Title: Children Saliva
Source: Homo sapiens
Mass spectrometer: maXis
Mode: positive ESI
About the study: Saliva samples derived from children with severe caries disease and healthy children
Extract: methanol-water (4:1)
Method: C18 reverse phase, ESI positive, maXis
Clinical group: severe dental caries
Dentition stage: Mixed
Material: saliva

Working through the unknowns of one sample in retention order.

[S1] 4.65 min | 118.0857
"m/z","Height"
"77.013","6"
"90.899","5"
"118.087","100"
Tentative composition C5H12NO2+. A better scan would help confirm this.

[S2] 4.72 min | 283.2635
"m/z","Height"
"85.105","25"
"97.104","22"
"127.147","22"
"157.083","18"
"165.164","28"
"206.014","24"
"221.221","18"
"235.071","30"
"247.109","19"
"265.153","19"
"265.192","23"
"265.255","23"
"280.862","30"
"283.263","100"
Tentative composition C18H35O2+.

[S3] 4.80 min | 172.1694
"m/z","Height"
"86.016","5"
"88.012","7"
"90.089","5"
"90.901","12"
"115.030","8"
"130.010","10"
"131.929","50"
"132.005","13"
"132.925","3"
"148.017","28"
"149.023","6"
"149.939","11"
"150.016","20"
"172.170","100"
Tentative composition C10H22NO+. A better scan would help confirm this. Some main peaks are unassigned, so the spectrum may be mixed.

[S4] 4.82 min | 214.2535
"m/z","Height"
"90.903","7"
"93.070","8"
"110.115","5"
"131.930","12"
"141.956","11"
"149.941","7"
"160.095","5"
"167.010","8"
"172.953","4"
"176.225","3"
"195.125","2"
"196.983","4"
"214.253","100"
Tentative composition C14H32N+.

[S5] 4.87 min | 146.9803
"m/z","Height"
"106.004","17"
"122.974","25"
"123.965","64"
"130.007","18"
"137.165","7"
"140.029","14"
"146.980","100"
Reads as inorganic or metal-containing ion. A better scan would help confirm this.

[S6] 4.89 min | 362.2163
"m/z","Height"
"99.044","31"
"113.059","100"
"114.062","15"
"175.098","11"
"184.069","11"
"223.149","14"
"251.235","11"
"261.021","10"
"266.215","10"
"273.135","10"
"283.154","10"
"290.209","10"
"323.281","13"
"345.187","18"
Tentative formulas, best first: C17H32NO7+, score 0.36.

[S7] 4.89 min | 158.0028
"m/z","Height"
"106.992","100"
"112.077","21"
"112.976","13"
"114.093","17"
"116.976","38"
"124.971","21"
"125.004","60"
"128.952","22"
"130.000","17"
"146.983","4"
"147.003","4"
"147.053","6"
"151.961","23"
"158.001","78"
Reads as inorganic or metal-containing ion. A better scan would help confirm this.

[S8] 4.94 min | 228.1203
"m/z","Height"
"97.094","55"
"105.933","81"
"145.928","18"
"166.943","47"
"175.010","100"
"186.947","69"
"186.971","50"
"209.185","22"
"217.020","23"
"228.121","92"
Tentative composition C9H19NNaO4+. This ion alone may not settle the call. Some main peaks are unassigned, so the spectrum may be mixed.

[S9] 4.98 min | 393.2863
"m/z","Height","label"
"113.058","5",""
"156.138","6","C9H18NO+"
"275.172","6",""
"283.151","5",""
"293.183","7",""
"309.148","5",""
"309.203","6",""
"327.099","5",""
"329.921","5",""
"340.907","5",""
"351.182","5",""
"370.201","6",""
"376.257","100","C21H34N3O3+ (loss of NH3)"
"377.260","34",""
Tentative composition C21H37N4O3+.

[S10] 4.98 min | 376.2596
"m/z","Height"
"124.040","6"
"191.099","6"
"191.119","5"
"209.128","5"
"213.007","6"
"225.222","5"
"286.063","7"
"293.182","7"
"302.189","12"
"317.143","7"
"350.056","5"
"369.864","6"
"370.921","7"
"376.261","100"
Tentative composition C21H34N3O3+. A better scan would help confirm this.

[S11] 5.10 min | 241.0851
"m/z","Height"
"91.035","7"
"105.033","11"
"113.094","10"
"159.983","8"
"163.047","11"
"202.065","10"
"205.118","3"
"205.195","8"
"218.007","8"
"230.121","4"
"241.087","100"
Tentative composition C15H13O3+. A better scan would help confirm this.

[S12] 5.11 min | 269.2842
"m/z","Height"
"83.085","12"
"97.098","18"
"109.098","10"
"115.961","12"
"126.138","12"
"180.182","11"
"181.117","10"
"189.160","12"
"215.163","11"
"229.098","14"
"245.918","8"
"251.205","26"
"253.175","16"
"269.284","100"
Tentative composition C18H37O+. A better scan would help confirm this.

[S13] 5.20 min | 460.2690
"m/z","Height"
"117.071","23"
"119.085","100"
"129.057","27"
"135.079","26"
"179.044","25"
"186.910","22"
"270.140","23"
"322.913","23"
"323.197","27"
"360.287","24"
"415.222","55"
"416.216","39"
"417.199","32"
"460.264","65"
Low-mass fragments fit 119.085 C9H11+, 117.071 C9H9+.

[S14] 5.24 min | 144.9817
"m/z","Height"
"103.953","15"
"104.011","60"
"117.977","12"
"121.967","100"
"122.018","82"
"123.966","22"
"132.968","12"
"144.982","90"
Probably not a sample metabolite as such: iron adduct ion, FeC3H7NO2+.

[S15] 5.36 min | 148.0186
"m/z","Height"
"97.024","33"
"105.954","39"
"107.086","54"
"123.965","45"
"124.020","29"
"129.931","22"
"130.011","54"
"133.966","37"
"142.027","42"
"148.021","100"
Reads as inorganic or metal-containing ion. A better scan would help confirm this.
